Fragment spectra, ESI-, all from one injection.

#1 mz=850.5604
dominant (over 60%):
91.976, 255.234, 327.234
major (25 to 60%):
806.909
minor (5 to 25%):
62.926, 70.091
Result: Ion C47H81NO10P-, likely [M+HCOO]- of C46H80NO8P; structure open. It comes off at 9.4 min. Energy setting: 27.5.
Peak formulas, by exact mass: 255.234: C16H31O2-

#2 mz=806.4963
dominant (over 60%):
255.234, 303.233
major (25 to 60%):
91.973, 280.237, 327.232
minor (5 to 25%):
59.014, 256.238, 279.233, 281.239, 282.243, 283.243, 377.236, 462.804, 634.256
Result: Best ion formula, uncertain: C42H74NNaO10P-. The spectrum may be mixed. It comes off at 9.4 min. Energy setting: 27.5.
Peak formulas, by exact mass: 59.014: C2H3O2-; 255.234: C16H31O2-

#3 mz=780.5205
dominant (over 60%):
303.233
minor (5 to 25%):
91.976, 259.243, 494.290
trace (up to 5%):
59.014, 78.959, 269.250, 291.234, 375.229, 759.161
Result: Best ion formula, uncertain: C43H75NO9P-. It comes off at 9.5 min. Energy setting: 27.5.
Ranked candidates for C43H76NO9P [M-H]-: CCCCCC=CCC=CCC=CCC=CCCCC(=O)OC(COC(C)=O)COP(=O)(O)OCCNC(=O)CCCCCCCCCCCCCCC (21%); CCCCCC=CCC=CCC=CCC=CCCCC(=O)OCC(COP(=O)(O)OCCNC(=O)CCCCCCCCCCCCCCC)OC(C)=O (8%); none of these (71%)
Peak formulas, by exact mass: 259.243: C19H31-; 269.250: C17H33O2-; 291.234: C19H31O2-; 303.233: C20H31O2-; 375.229: C19H36O5P-; 494.290: C23H45NO8P-

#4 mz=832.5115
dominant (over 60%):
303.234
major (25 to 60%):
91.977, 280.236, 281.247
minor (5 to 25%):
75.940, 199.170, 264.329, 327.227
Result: Likely the lipid PE 38:5 (C43H76NO8P, [M-H+HCOONa]-). Another ion of the same compound would help confirm this. It comes off at 9.5 min. Energy setting: 27.5.
Peak formulas, by exact mass: 199.170: C12H23O2-

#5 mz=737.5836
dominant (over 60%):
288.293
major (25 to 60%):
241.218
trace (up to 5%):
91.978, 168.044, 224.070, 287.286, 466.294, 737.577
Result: Ranked ion formulas (unconfirmed): C39H82N2O8P- (100% of fragment height). It comes off at 9.6 min. Energy setting: 27.5.

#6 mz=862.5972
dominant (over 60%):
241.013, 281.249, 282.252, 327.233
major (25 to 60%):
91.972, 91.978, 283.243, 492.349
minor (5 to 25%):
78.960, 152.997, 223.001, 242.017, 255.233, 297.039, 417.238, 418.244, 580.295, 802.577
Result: Likely the lipid PC O-40:7 (C48H84NO7P, [M+HCOO]-). The spectrum may be mixed. It comes off at 9.6 min. Energy setting: 27.5.
Peak formulas, by exact mass: 78.960: O3P-; 152.997: C3H6O5P-; 223.001: C6H8O7P-; 241.013: C6H10O8P-; 255.233: C16H31O2-; 281.249: C18H33O2-; 283.243: C21H31-; 802.577: C47H81NO7P- (C2H4O2 lost)

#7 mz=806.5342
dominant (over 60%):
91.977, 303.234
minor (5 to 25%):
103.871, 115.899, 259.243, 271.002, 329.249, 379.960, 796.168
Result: Ion C45H77NO9P-, likely [M-H]- of C45H78NO9P; structure open. It comes off at 9.6 min. Energy setting: 27.5.

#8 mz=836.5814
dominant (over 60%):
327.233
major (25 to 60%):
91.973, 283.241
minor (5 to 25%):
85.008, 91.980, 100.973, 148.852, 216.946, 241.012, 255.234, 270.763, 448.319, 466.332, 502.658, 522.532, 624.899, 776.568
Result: Likely the lipid PC O-38:6 (C46H82NO7P, [M+HCOO]-). It comes off at 9.6 min. Energy setting: 27.5.
Peak formulas, by exact mass: 85.008: H6O3P-; 241.012: C6H10O8P-; 255.234: C16H31O2-

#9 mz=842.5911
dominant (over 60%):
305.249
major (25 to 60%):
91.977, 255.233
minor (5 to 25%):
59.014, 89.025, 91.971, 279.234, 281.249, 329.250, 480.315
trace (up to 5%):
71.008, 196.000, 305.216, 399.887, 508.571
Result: Composition C46H85NO10P-; not identified further. Likely class: Glycerophospholipids. It comes off at 9.6 min. Energy setting: 27.5.
Peak formulas, by exact mass: 59.014: C2H3O2-; 89.025: C3H5O3-; 255.233: C16H31O2-; 279.234: C18H31O2-; 281.249: C18H33O2-; 305.249: C20H33O2-; 329.250: C22H33O2-; 480.315: C23H47NO7P-

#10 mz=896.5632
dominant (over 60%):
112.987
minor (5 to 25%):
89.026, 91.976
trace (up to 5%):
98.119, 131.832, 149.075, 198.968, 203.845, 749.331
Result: Best ion formula, uncertain: C48H83NO12P-. Another ion of the same compound would help confirm this. It comes off at 9.7 min. Energy setting: 27.5.
Peak formulas, by exact mass: 89.026: C3H5O3-; 112.987: C4HO4-

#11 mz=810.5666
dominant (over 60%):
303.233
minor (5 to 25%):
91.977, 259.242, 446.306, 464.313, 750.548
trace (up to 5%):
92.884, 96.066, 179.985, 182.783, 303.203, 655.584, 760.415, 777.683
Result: Tentatively the lipid PC O-36:5 (C44H80NO7P, [M+HCOO]-). It comes off at 9.8 min. Energy setting: 27.5.
Peak formulas, by exact mass: 259.242: C19H31-; 303.233: C20H31O2-; 446.306: C23H45NO5P-; 464.313: C23H47NO6P-; 750.548: C43H77NO7P- (C2H4O2 lost)

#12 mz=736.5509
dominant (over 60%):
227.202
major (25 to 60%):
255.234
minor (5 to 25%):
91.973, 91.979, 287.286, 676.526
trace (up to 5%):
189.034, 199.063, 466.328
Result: Likely the lipid PC O-30:0 (C38H78NO7P, [M+HCOO]-). It comes off at 9.8 min. Energy setting: 27.5.
Peak formulas, by exact mass: 227.202: C14H27O2-; 255.234: C16H31O2-; 466.328: C23H49NO6P-; 676.526: C37H75NO7P- (C2H4O2 lost)

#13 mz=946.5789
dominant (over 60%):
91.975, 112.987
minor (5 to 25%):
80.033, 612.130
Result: Best ion formula, uncertain: C50H86NNaO12P-. Another ion of the same compound would help confirm this. It comes off at 9.8 min. Energy setting: 27.5.

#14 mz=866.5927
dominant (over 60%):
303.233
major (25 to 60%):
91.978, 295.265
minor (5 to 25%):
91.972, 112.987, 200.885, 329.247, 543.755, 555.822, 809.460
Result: Best ion formula, uncertain: C48H85NO10P-. Likely class: Glycerophospholipids. A better scan would help confirm this. It comes off at 9.8 min. Energy setting: 27.5.
Peak formulas, by exact mass: 295.265: C19H35O2-; 303.233: C20H31O2-; 329.247: C22H33O2-

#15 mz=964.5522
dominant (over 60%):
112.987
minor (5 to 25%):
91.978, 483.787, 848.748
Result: Best ion formula, uncertain: C49H82F3NO12P-. Another ion of the same compound would help confirm this. It comes off at 9.8 min. Energy setting: 27.5.

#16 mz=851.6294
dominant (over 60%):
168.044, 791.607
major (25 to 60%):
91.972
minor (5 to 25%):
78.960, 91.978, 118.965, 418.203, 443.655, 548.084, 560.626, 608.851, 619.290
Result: Tentatively the lipid SM 42:5;O2 (C47H87N2O6P, [M+HCOO]-). It comes off at 9.8 min. Energy setting: 27.5.
Peak formulas, by exact mass: 78.960: O3P-; 168.044: C4H11NO4P-; 791.607: C46H84N2O6P- (C2H4O2 lost)

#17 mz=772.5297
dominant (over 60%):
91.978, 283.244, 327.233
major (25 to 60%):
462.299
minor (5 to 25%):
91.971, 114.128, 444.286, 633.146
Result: Likely the lipid PE O-40:8 (C45H76NO7P, [M-H]-). It comes off at 9.9 min. Energy setting: 27.5.
Peak formulas, by exact mass: 114.128: C7H16N-; 283.244: C21H31-; 444.286: C23H43NO5P-

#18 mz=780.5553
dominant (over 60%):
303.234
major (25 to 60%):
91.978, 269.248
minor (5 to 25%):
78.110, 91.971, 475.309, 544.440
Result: Ion C44H79NO8P-, likely [M-H]- of C44H80NO8P; structure open. It comes off at 9.9 min. Energy setting: 27.5.
Ranked candidates for C44H80NO8P [M-H]-: CCCCCC=CCC=CCC=CCC=CCCCC(=O)OC(COC(=O)CCCCCCCCCCCCCCCC)COP(=O)(O)OCCN(C)C (in silico) (12%); CCCCCC=CCC=CCC=CCC=CCCCC(=O)OCC(COP(=O)(O)OCCN(C)C)OC(=O)CCCCCCCCCCCCCCCC (in silico) (4%); none of these (84%)
Peak formulas, by exact mass: 269.248: C17H33O2-; 303.234: C20H31O2-; 544.440: C34H58NO4-

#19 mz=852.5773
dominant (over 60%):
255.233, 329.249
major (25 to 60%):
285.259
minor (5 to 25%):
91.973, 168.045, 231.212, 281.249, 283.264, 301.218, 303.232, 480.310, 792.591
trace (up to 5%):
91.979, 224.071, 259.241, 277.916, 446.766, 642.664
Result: Tentatively the lipid PC 38:5 (C46H82NO8P, [M+HCOO]-). It comes off at 9.9 min. Energy setting: 27.5.
Peak formulas, by exact mass: 231.212: C17H27-; 255.233: C16H31O2-; 281.249: C18H33O2-; 283.264: C18H35O2-; 285.259: C21H33-; 301.218: C20H29O2-; 303.232: C20H31O2-; 329.249: C22H33O2-; 480.310: C23H47NO7P-

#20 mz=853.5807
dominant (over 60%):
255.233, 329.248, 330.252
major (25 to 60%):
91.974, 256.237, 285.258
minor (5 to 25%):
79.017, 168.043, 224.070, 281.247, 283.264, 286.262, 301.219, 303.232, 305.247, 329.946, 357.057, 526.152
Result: Tentatively the lipid PC 38:5 (C46H82NO8P, [M+HCOO]-). What was isolated is the M+1 isotope of that ion. It comes off at 9.9 min. Energy setting: 27.5.

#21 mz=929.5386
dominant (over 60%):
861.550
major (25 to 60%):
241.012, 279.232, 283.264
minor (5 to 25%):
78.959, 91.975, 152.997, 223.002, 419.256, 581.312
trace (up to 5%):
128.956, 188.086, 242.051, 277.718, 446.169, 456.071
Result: Best ion formula, uncertain: C48H82O15P-. A better scan would help confirm this. It comes off at 9.9 min. Energy setting: 27.5.
Peak formulas, by exact mass: 78.959: O3P-; 152.997: C3H6O5P-; 223.002: C6H8O7P-; 241.012: C6H10O8P-; 279.232: C18H31O2-; 283.264: C18H35O2-; 419.256: C21H40O6P-; 581.312: C27H50O11P-

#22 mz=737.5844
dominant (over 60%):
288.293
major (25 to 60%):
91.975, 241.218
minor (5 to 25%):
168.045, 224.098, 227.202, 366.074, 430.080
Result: Ranked ion formulas (unconfirmed): C39H81N2O10- (93% of fragment height); C39H82N2O8P- (93% of fragment height). It comes off at 10.0 min. Energy setting: 27.5.

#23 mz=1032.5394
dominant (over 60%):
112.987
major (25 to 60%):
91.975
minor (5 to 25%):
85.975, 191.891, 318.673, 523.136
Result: [M-H]- of C50H83NO21; a weak lead is Tomatine, CC1CCC2(NC1)OC1CC3C4CCC5CC(OC6OC(CO)C(OC7OC(CO)C(O)C(OC8OCC(O)C(O)C8O)C7OC7OC(CO)C(O)C(O)C7O)C(O)C6O)CCC5(C)C4CCC3(C)C1C2C or something close to it. It comes off at 10.0 min. Energy setting: 27.5.
Ranked candidates for C50H83NO21 [M-H]-: Tomatine, CC1CCC2(NC1)OC1CC3C4CCC5CC(OC6OC(CO)C(OC7OC(CO)C(O)C(OC8OCC(O)C(O)C8O)C7OC7OC(CO)C(O)C(O)C7O)C(O)C6O)CCC5(C)C4CCC3(C)C1C2C (49%); none of these (51%)
Peak formulas, by exact mass: 112.987: C4HO4-

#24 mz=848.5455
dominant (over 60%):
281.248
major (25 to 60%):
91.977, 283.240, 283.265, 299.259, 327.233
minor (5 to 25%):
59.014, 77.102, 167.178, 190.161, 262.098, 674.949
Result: Tentatively the lipid PC 38:7 (C46H78NO8P, [M+HCOO]-). A better scan would help confirm this. It comes off at 10.0 min. Energy setting: 27.5.
Peak formulas, by exact mass: 59.014: C2H3O2-; 190.161: C13H20N-; 281.248: C18H33O2-; 283.265: C18H35O2-; 299.259: C18H35O3-

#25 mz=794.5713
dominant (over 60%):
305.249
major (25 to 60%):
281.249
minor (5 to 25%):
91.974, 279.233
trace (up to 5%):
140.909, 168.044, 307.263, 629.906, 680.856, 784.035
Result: Ion C45H81NO8P-, likely [M-H]- of C45H82NO8P; structure open. Likely class: Glycerophospholipids. It comes off at 10.0 min. Energy setting: 27.5.
Ranked candidates for C45H82NO8P [M-H]-: PE-NMe2(20:3(5Z,8Z,11Z)/18:1(11Z)), CCCCCCC=CCCCCCCCCCC(=O)OC(COC(=O)CCCC=CCC=CCC=CCCCCCCCC)COP(=O)(O)OCCN(C)C (20%); PE-NMe2(18:1(11Z)/20:3(8Z,11Z,14Z)), CCCCCC=CCC=CCC=CCCCCCCC(=O)OC(COC(=O)CCCCCCCCCC=CCCCCCC)COP(=O)(O)OCCN(C)C (16%); none of these (64%)
Peak formulas, by exact mass: 168.044: C4H11NO4P-; 279.233: C18H31O2-; 281.249: C18H33O2-; 305.249: C20H33O2-; 307.263: C20H35O2-

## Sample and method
Organism: Mus musculus
Acquired on: Thermo Q Exactive Orbitrap
Study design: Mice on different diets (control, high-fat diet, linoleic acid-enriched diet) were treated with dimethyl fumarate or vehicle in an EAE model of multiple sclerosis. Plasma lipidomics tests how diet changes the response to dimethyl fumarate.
This injection: treatment: vehicle; medium: linoleic acid-enriched diet; material: blood plasma; chromatography: Reversed phase; Thermo Acclaim C30 (150 x 2.1mm,3um); diet: LA
Study: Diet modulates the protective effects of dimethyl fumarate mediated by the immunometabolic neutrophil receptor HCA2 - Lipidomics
